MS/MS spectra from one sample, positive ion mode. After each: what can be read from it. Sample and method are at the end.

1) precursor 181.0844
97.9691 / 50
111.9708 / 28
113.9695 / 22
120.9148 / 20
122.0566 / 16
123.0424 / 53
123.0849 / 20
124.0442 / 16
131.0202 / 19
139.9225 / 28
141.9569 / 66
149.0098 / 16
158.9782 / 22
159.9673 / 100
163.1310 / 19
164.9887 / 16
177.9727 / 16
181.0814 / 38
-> Best ion formula, uncertain: C8H14NaO3+. The call may need more than this one scan. Some main peaks are unassigned, so the spectrum may be mixed. RT = 7.3 min

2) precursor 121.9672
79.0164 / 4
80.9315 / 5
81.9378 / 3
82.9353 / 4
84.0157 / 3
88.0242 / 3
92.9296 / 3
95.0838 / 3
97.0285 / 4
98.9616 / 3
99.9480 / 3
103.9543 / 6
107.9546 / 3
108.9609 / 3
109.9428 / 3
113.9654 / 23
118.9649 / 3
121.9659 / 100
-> Reads as inorganic or metal-containing ion. This scan alone may not settle the call. (p = 0.78). RT = 6.6 min

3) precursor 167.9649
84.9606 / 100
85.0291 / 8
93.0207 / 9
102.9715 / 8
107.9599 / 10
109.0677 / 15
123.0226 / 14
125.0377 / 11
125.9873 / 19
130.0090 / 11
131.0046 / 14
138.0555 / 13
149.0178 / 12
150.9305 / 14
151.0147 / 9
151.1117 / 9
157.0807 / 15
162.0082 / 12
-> Reads as inorganic or metal-containing ion. This scan alone may not settle the call. (p = 0.76). RT = 6.7 min

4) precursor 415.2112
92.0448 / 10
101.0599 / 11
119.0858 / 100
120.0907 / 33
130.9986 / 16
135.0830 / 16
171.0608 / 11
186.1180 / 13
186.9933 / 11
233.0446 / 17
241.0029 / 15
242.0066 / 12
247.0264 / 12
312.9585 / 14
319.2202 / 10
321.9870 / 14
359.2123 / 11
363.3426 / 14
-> Tentatively Dimethyldibenzylidene sorbitol, Cc1ccc(C2OC3COC(c4ccc(C)c(C)c4)OC3C(C(O)CO)O2)cc1C or a related isomer (C24H30O6, [M+H]+). Some main peaks are unassigned, so the spectrum may be mixed. RT = 7.2 min

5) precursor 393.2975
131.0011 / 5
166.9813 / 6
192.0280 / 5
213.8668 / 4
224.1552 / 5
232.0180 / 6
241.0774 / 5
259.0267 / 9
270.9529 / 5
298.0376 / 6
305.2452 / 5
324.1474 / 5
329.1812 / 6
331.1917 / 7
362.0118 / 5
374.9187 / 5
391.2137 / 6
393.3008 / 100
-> Best ion formula, uncertain: C22H42NaO4+. This ion alone may not settle the call. RT = 7.0 min

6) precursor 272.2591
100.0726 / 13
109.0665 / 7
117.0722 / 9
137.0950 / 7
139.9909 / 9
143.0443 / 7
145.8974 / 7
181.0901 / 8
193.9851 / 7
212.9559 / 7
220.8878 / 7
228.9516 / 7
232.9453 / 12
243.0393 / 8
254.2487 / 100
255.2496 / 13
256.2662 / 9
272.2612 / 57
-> C16H34NO2+; most likely C16H33NO2 as [M+H]+. No structure assigned. (p = 0.80). RT = 6.9 min.
Assigned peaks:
- 272.2612 C16H34NO2+ precursor
- 254.2487 C16H32NO+ (H2O lost)

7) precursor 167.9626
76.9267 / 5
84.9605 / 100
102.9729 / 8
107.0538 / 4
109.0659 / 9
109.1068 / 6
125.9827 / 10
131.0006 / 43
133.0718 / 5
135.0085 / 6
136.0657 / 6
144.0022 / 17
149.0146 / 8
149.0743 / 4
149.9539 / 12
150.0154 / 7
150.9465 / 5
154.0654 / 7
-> Reads as calcium adduct ion (CaC4H3N3Cl+). (p = 0.58). RT = 7.3 min

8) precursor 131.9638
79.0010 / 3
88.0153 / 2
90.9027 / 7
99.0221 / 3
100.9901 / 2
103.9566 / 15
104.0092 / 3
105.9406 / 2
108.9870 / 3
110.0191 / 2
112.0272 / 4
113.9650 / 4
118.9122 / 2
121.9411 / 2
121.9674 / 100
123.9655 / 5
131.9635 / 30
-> Reads as inorganic or metal-containing ion. (p = 0.80). RT = 7.2 min

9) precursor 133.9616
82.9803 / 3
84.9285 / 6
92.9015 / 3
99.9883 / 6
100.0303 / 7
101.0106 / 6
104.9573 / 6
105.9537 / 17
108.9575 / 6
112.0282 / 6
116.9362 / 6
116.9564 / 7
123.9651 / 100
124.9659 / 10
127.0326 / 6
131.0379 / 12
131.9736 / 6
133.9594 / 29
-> Reads as inorganic or metal-containing ion. This scan alone may not settle the call. (p = 0.78). RT = 6.9 min

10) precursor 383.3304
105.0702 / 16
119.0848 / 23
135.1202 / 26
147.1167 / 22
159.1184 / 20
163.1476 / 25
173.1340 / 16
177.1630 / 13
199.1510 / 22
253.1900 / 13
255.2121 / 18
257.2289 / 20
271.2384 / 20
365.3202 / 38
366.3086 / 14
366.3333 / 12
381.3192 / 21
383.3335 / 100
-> Best ion formula, uncertain: C27H43O+. This scan alone may not settle the call. RT = 7.1 min

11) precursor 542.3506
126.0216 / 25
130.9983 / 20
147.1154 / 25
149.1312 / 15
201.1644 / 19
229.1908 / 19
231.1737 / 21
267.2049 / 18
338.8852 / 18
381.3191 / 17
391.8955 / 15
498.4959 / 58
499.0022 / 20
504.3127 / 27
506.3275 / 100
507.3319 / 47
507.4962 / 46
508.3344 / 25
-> Best ion formula, uncertain: C29H52NO6S+. Some main peaks are unassigned, so the spectrum may be mixed. RT = 7.2 min

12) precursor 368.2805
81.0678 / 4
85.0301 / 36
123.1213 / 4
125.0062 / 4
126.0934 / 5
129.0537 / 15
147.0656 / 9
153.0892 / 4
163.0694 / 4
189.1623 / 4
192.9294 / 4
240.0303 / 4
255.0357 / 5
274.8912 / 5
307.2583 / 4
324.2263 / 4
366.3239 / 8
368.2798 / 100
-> Composition C21H38NO4+; not identified further. This scan alone may not settle the call. RT = 7.1 min

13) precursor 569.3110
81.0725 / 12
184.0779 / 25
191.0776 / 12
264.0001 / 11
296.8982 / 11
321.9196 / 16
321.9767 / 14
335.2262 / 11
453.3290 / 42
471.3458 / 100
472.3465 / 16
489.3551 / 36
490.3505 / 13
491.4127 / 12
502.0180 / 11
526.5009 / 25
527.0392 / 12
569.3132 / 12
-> Composition C28H50NaO8S+; not identified further. RT = 6.8 min

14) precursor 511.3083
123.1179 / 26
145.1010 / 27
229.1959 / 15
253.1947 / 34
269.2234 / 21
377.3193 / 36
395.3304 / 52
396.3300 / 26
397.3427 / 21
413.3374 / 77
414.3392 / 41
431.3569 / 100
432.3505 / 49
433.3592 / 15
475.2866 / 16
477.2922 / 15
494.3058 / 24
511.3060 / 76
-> No annotation. RT = 6.7 min

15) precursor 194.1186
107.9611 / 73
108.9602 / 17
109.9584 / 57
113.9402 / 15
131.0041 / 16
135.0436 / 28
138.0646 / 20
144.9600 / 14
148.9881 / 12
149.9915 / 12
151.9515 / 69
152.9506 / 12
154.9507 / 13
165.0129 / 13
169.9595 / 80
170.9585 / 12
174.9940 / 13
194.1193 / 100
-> Best ion formula, uncertain: C11H16NO2+. This scan alone may not settle the call. Some main peaks are unassigned, so the spectrum may be mixed. RT = 6.8 min

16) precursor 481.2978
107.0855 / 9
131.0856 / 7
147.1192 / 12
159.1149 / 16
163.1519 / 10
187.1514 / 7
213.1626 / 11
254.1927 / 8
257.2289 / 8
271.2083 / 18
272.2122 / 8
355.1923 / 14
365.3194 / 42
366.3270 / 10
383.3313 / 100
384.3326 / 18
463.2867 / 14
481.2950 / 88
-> Unknown. RT = 7.1 min

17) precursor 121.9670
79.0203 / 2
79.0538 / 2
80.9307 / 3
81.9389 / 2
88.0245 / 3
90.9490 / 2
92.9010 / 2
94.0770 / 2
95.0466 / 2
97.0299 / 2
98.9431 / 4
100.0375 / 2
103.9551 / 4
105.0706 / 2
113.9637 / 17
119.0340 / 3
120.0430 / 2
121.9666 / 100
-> Reads as inorganic or metal-containing ion. This scan alone may not settle the call. (p = 0.78). RT = 7.2 min

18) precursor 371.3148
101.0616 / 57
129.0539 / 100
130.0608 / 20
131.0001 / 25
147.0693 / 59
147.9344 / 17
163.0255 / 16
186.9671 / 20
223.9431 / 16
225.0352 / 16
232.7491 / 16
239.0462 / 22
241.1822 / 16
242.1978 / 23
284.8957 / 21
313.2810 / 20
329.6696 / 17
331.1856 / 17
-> Best ion formula, uncertain: C22H43O4+. Some main peaks are unassigned, so the spectrum may be mixed. RT = 7.2 min

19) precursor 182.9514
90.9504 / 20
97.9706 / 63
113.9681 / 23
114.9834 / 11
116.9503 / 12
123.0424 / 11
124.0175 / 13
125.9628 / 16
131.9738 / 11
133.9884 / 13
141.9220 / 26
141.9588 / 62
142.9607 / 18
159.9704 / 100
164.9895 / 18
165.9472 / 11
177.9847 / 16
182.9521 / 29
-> Reads as inorganic or metal-containing ion. This scan alone may not settle the call. (p = 0.78). RT = 7.2 min

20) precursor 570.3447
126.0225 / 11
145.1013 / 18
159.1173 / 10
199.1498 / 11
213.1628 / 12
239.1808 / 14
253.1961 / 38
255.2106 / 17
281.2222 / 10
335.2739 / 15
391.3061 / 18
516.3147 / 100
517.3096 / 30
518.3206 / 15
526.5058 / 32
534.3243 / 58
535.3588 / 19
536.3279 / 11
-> Best ion formula, uncertain: C30H52NO7S+. Class: Steroids and steroid derivatives. (p = 0.82). RT = 6.7 min.
Assigned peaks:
- 534.3243 C30H48NO5S+ (2 H2O lost)
- 517.3096 C26H47NO7S+•
- 516.3147 C30H46NO4S+ (3 H2O lost)
- 255.2106 C19H27+
- 253.1961 C19H25+
- 239.1808 C18H23+
- 199.1498 C15H19+
- 159.1173 C12H15+
- 145.1013 C11H13+
- 126.0225 C2H8NO3S+

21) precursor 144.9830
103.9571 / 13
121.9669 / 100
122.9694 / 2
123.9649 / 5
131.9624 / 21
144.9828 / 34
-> Reads as chromium adduct ion (CrC2H7NO3+). This scan alone may not settle the call. (p = 0.73). RT = 6.9 min

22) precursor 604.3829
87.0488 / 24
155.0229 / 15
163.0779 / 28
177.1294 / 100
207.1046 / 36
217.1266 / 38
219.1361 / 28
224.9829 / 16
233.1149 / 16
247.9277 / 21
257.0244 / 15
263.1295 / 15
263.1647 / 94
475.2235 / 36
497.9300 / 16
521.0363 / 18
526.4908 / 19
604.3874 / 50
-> Best ion formula, uncertain: C34H54NO8+. RT = 7.4 min

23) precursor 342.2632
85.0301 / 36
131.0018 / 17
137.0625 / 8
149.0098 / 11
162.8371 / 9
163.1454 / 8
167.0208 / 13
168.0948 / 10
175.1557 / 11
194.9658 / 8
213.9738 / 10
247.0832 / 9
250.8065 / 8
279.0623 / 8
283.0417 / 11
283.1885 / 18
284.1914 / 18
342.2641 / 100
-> Best ion formula, uncertain: C19H36NO4+. This scan alone may not settle the call. RT = 6.7 min

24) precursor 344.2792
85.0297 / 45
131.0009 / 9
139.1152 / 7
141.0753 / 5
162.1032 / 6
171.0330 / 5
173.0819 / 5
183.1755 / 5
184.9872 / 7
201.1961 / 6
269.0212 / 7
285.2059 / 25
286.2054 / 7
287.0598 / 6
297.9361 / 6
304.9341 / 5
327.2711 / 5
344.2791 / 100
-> Best ion formula, uncertain: C19H38NO4+. RT = 7.0 min

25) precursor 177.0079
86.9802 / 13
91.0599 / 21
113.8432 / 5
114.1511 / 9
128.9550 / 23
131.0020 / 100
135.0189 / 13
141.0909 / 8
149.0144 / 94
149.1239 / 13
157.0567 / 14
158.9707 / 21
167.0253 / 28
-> Reads as metal adduct ion. (p = 0.97). RT = 7.0 min

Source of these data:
Source: Mus musculus
MS platform: maXis 4G
Preparation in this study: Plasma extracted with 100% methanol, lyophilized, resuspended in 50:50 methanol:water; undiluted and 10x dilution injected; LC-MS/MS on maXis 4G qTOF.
Setting: germ-free
Material: portal vein blood plasma
Dose: 10x dilution
Extract: methanol
Title: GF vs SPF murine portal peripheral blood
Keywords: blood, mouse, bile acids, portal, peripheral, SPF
